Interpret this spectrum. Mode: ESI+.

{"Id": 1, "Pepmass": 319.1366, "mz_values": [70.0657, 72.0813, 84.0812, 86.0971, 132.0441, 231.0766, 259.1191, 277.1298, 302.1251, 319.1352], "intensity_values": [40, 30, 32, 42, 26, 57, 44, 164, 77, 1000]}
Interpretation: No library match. Formula: undetermined. Low-mass fragments fit 86.0971 C5H12N+, 84.0812 C5H10N+, 70.0657 C4H8N+. CE 27.5.

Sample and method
Species named by the depositors: Solanum nigrum
Acquired on: Q Exactive
Study: Reference metabolome of Solanum nigrum, several tissues, redundant spectra removed
